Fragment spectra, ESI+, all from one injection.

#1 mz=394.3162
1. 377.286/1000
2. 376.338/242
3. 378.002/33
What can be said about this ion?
Tentative formulas, best first: C20H44NO6+ 0.77. The first would be C20H40O6 as [M+NH4]+. Eluted at 1080 s.

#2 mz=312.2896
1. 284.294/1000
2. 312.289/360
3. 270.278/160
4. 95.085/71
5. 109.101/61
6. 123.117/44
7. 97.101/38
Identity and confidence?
Ion C19H38NO2+, likely [M+H]+ of C19H37NO2; structure open. Estimated probability 0.73. Eluted at 1081 s.
Ranked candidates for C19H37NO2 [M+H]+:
- N-formyloctadecanamide, CCCCCCCCCCCCCCCCCC(=O)NC=O 0.12
- not listed 0.88
Peak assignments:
- m/z 95.085 C7H11+
- m/z 109.101 C8H13+
- m/z 123.117 C9H15+ loss of C10H23NO2
- m/z 270.278 C17H36NO+ loss of C2H2O
- m/z 284.294 C18H38NO+ loss of CO
- m/z 312.289 precursor

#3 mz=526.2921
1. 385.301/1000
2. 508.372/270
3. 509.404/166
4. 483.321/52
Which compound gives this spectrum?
Best ion formula, uncertain: C27H45NO7P+. Likely class: Glycerophospholipids. This scan alone may not settle the call. Estimated probability 0.79. Eluted at 1089 s.

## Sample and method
Sample origin: Homo sapiens
MS platform: LTQ Orbitrap Velos
Treatment: mock infection (control)
Material: primary lung fibroblasts
Time: 12 h
Method: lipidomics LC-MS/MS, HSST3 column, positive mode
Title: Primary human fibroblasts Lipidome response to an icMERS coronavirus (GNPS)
